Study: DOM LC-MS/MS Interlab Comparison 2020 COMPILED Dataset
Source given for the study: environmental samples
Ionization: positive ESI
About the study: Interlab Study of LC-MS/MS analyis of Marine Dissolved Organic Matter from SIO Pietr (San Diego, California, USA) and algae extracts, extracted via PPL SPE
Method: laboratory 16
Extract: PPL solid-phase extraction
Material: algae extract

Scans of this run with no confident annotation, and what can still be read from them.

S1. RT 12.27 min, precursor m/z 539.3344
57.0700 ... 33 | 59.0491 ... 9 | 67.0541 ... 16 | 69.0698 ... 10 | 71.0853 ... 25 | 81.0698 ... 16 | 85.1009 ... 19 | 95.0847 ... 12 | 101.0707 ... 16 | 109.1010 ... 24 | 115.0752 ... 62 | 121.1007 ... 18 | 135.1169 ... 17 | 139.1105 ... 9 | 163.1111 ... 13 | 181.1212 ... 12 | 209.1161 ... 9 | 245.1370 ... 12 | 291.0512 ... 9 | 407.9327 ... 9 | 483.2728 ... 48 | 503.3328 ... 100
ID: Tentative composition C28H52KO7+. Class: Glycerolipids. Another ion of the same compound would help confirm this. Estimated probability 0.88.
Fragment ions: m/z 57.0700 C4H9+; m/z 59.0491 C3H7O+; m/z 67.0541 C5H7+; m/z 69.0698 C5H9+; m/z 71.0853 C5H11+; m/z 81.0698 C6H9+; m/z 85.1009 C6H13+; m/z 95.0847 C7H11+; m/z 109.1010 C8H13+; m/z 115.0752 C6H11O2+; m/z 121.1007 C9H13+; m/z 135.1169 C10H15+; m/z 139.1105 C9H15O+; m/z 163.1111 C11H15O+; m/z 181.1212 C11H17O2+; m/z 209.1161 C12H17O3+; m/z 245.1370 C12H21O5+; m/z 483.2728 C24H44KO7+ (C4H8 lost)

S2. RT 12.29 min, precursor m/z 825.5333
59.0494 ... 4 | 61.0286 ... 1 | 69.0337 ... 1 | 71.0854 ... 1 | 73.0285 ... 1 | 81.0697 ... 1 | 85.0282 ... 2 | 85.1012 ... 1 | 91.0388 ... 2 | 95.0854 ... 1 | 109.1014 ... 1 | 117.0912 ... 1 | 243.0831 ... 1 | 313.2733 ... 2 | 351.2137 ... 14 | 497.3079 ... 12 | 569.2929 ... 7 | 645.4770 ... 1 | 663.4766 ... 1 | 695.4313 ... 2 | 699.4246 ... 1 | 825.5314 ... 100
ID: Fragments with one fitting formula: 117.0912 C6H13O2+, 109.1014 C8H13+, 95.0854 C7H11+, 91.0388 C3H7O3+, 85.1012 C6H13+, 85.0282 C4H5O2+, 81.0697 C6H9+, 73.0285 C3H5O2+, 71.0854 C5H11+, 69.0337 C4H5O+, 61.0286 C2H5O2+, 59.0494 C3H7O+.

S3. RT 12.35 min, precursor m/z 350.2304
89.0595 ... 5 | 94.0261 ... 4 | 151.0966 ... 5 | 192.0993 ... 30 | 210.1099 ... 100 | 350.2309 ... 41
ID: Ion C18H33NNaO4+, likely [M+Na]+ of C18H33NO4; structure open. Estimated probability 0.77.
Fragment ions: m/z 94.0261 C3H5NNaO+; m/z 151.0966 C6H15O4+ (C12H18NNa lost); m/z 192.0993 C9H15NNaO2+ (C9H18O2 lost); m/z 210.1099 C9H17NNaO3+ (C9H16O lost); m/z 350.2309 precursor

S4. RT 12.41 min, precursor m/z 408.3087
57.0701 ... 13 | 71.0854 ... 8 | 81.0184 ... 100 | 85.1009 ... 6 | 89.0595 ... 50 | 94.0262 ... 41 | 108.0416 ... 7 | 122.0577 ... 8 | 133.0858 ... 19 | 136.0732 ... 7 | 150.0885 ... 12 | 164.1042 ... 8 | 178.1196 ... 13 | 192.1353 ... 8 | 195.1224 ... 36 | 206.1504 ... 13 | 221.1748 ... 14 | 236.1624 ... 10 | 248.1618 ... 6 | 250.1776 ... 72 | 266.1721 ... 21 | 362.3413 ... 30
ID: Fragments with one fitting formula: 133.0858 C6H13O3+, 89.0595 C4H9O2+, 85.1009 C6H13+, 71.0854 C5H11+, 57.0701 C4H9+. Often a marker: 133.0858 (polyethylene glycol unit), 89.0595 (polyethylene glycol unit); isomers are possible.

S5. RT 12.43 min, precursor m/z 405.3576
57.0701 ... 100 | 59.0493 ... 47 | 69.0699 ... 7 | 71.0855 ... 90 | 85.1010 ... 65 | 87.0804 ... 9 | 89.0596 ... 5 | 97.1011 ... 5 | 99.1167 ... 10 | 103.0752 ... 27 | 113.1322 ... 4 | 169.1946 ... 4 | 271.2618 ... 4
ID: Ion C23H49O5+, likely [M+H]+ of C23H48O5; structure open. Estimated probability 0.80.
Fragment ions: m/z 57.0701 C4H9+; m/z 59.0493 C3H7O+; m/z 69.0699 C5H9+; m/z 71.0855 C5H11+; m/z 85.1010 C6H13+; m/z 87.0804 C5H11O+; m/z 97.1011 C7H13+; m/z 99.1167 C7H15+; m/z 103.0752 C5H11O2+; m/z 113.1322 C8H17+; m/z 169.1946 C12H25+

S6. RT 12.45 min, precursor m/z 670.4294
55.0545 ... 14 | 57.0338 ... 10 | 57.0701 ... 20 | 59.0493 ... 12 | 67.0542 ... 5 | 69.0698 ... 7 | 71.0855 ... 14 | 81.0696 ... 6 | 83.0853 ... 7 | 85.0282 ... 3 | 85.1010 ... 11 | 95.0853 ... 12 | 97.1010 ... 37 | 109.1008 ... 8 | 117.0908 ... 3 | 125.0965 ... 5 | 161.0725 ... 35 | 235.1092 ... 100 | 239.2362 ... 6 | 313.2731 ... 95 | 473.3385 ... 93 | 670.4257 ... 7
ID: Candidate ion formulas, none certain: C32H65NO11P+ (score 0.26, explains 100%). Fragments with one fitting formula: 109.1008 C8H13+, 97.1010 C7H13+, 95.0853 C7H11+, 85.1010 C6H13+, 83.0853 C6H11+, 81.0696 C6H9+, 71.0855 C5H11+, 69.0698 C5H9+, 59.0493 C3H7O+, 57.0701 C4H9+, 57.0338 C3H5O+, 55.0545 C4H7+.

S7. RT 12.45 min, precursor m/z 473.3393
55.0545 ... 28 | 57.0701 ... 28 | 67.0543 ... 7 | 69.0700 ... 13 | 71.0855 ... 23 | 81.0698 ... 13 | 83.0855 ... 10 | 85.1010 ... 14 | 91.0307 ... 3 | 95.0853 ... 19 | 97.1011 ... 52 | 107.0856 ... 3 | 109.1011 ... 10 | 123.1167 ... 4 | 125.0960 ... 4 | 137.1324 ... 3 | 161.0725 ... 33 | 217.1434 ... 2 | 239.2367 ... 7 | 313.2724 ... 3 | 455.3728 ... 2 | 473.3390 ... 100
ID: Fragments with one fitting formula: 137.1324 C10H17+, 125.0960 C8H13O+, 123.1167 C9H15+, 109.1011 C8H13+, 107.0856 C8H11+, 97.1011 C7H13+, 95.0853 C7H11+, 85.1010 C6H13+, 83.0855 C6H11+, 81.0698 C6H9+, 71.0855 C5H11+, 69.0700 C5H9+, 67.0543 C5H7+, 57.0701 C4H9+, 55.0545 C4H7+.

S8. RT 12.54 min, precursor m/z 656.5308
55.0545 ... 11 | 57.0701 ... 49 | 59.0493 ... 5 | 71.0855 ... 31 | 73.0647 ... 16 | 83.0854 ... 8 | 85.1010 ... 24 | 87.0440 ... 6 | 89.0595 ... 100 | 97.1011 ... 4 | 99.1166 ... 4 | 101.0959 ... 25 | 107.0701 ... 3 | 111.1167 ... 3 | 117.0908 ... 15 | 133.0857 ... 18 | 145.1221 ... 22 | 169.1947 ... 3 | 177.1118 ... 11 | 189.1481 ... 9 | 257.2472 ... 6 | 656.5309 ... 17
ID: Tentatively CCCCCCCCCCCCCCCCOCCOCCOCCOCCOCCOCCOCCOCCOCCO or a related isomer (C34H70O10, [M+NH4]+). Class: Organooxygen compounds. Estimated probability 0.70.
Ranked candidates for C34H70O10 [M+NH4]+: CCCCCCCCCCCCCCCCOCCOCCOCCOCCOCCOCCOCCOCCOCCO: 0.70; not listed: 0.30
Fragment ions: m/z 55.0545 C4H7+; m/z 57.0701 C4H9+; m/z 59.0493 C3H7O+; m/z 71.0855 C5H11+; m/z 73.0647 C4H9O+; m/z 83.0854 C6H11+; m/z 85.1010 C6H13+; m/z 87.0440 C4H7O2+; m/z 97.1011 C7H13+; m/z 99.1166 C7H15+; m/z 101.0959 C6H13O+; m/z 117.0908 C6H13O2+; m/z 145.1221 C8H17O2+; m/z 189.1481 C10H21O3+; m/z 257.2472 C16H33O2+; m/z 656.5309 precursor

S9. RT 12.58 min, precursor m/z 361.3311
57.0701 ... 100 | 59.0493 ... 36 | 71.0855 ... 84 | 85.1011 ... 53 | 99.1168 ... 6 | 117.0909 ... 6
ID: Tentatively 1-[1-(1-dodecoxypropan-2-yloxy)propan-2-yloxy]propan-2-ol, CCCCCCCCCCCCOCC(C)OCC(C)OCC(C)O or a related isomer (C21H44O4, [M+H]+). Estimated probability 0.53.
Ranked candidates for C21H44O4 [M+H]+: 1-[1-(1-dodecoxypropan-2-yloxy)propan-2-yloxy]propan-2-ol, CCCCCCCCCCCCOCC(C)OCC(C)OCC(C)O: 0.53; 2-[2-(2-dodecoxypropoxy)propoxy]propan-1-ol, CCCCCCCCCCCCOC(C)COC(C)COC(C)CO: 0.08; not listed: 0.39
Fragment ions: m/z 57.0701 C4H9+; m/z 59.0493 C3H7O+; m/z 71.0855 C5H11+; m/z 85.1011 C6H13+; m/z 99.1168 C7H15+; m/z 117.0909 C6H13O2+

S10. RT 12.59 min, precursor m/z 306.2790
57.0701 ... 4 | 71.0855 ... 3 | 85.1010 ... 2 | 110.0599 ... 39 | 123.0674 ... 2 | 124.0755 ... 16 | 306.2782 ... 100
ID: Tentatively 4-(tetradecylamino)phenol, CCCCCCCCCCCCCCNc1ccc(O)cc1 or a related isomer (C20H35NO, [M+H]+). Estimated probability 0.62.
Ranked candidates for C20H35NO [M+H]+: 4-(tetradecylamino)phenol, CCCCCCCCCCCCCCNc1ccc(O)cc1: 0.62; CCCCCCCCCCCCCNc1ccc(OC)cc1: 0.09; 4-(12-methyltridecylamino)phenol, CC(C)CCCCCCCCCCCNc1ccc(O)cc1: 0.08; not listed: 0.21
Fragment ions: m/z 57.0701 C4H9+; m/z 71.0855 C5H11+; m/z 85.1010 C6H13+; m/z 110.0599 C6H8NO+ (C14H28 lost); m/z 124.0755 C7H10NO+ (C13H26 lost); m/z 306.2782 precursor

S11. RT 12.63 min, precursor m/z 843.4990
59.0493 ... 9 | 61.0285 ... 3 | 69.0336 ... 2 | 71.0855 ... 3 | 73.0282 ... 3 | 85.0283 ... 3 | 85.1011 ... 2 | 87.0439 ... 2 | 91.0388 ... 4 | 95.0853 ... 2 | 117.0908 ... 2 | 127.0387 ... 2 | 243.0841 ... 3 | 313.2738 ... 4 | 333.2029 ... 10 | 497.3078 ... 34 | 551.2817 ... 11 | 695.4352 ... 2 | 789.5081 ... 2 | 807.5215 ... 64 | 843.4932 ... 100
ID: Neutral losses: HCl to 807.5215. Fragments with one fitting formula: 91.0388 C3H7O3+, 85.0283 C4H5O2+, 59.0493 C3H7O+.

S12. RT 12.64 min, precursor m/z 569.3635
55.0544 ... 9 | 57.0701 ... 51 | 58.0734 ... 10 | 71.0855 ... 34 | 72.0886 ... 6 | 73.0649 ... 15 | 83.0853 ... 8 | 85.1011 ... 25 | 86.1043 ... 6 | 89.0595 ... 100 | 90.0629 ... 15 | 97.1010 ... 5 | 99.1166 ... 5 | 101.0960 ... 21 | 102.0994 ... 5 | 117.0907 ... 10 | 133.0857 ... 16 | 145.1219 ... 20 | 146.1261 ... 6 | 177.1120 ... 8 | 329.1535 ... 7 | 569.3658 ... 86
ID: Likely CCCCCCCCCCCCOC(=O)CCSCCC(=O)OCCCCCCC(O)CCCCC or a close isomer (C30H58O5S, [M+K]+). Another ion of the same compound would help confirm this. Estimated probability 0.76.
Fragment ions: m/z 55.0544 C4H7+; m/z 57.0701 C4H9+; m/z 71.0855 C5H11+; m/z 73.0649 C4H9O+; m/z 83.0853 C6H11+; m/z 85.1011 C6H13+; m/z 97.1010 C7H13+; m/z 99.1166 C7H15+; m/z 101.0960 C6H13O+; m/z 117.0907 C6H13O2+; m/z 145.1219 C8H17O2+; m/z 329.1535 C15H30KO3S+; m/z 569.3658 precursor

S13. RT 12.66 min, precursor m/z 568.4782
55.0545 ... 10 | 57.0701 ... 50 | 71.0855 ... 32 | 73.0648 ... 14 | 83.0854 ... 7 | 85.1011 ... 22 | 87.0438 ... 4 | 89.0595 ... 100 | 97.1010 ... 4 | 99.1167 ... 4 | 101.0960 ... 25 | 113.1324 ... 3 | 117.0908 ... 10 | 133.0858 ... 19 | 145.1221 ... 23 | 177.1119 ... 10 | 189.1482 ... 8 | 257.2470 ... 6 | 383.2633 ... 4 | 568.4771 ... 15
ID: Tentatively CCCCCCCCCCCCOCCOCCOCCOCCOCCOCCOCCOCCCC or a related isomer (C30H62O8, [M+NH4]+). Estimated probability 0.61.
Ranked candidates for C30H62O8 [M+NH4]+: CCCCCCCCCCCCOCCOCCOCCOCCOCCOCCOCCOCCCC: 0.61; not listed: 0.39
Fragment ions: m/z 55.0545 C4H7+; m/z 57.0701 C4H9+; m/z 71.0855 C5H11+; m/z 73.0648 C4H9O+; m/z 83.0854 C6H11+; m/z 85.1011 C6H13+; m/z 97.1010 C7H13+; m/z 99.1167 C7H15+; m/z 101.0960 C6H13O+; m/z 117.0908 C6H13O2+; m/z 145.1221 C8H17O2+; m/z 189.1482 C10H21O3+; m/z 257.2470 C16H33O2+; m/z 568.4771 precursor

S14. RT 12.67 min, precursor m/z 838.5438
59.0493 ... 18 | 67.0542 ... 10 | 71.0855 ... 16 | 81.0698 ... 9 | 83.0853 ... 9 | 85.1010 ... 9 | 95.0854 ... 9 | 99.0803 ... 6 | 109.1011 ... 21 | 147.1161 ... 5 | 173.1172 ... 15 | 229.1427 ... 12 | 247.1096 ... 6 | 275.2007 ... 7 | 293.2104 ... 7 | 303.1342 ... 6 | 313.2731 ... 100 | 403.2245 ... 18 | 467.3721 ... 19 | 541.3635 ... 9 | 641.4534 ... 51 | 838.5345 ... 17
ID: Fragments with one fitting formula: 173.1172 C9H17O3+, 147.1161 C11H15+, 109.1011 C8H13+, 95.0854 C7H11+, 85.1010 C6H13+, 83.0853 C6H11+, 81.0698 C6H9+, 71.0855 C5H11+, 67.0542 C5H7+, 59.0493 C3H7O+.

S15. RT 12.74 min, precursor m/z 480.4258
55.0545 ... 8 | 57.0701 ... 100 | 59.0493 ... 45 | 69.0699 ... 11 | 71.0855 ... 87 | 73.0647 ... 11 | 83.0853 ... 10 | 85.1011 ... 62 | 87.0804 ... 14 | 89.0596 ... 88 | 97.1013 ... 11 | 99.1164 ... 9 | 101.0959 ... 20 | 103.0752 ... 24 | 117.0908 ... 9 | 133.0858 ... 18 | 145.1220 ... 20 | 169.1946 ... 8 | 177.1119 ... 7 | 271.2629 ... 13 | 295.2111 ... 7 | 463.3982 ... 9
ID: Tentatively CCCCCCCCCCCCOCCOCCOCCOCCOCCOCCCC or a related isomer (C26H54O6, [M+NH4]+). Estimated probability 0.67.
Ranked candidates for C26H54O6 [M+NH4]+: CCCCCCCCCCCCOCCOCCOCCOCCOCCOCCCC: 0.67; not listed: 0.33
Fragment ions: m/z 55.0545 C4H7+; m/z 57.0701 C4H9+; m/z 59.0493 C3H7O+; m/z 69.0699 C5H9+; m/z 71.0855 C5H11+; m/z 73.0647 C4H9O+; m/z 83.0853 C6H11+; m/z 85.1011 C6H13+; m/z 87.0804 C5H11O+; m/z 97.1013 C7H13+; m/z 99.1164 C7H15+; m/z 101.0959 C6H13O+; m/z 103.0752 C5H11O2+; m/z 117.0908 C6H13O2+; m/z 145.1220 C8H17O2+; m/z 169.1946 C12H25+; m/z 295.2111 C14H31O6+ (C12H27N lost); m/z 463.3982 C26H55O6+ (NH3 lost)
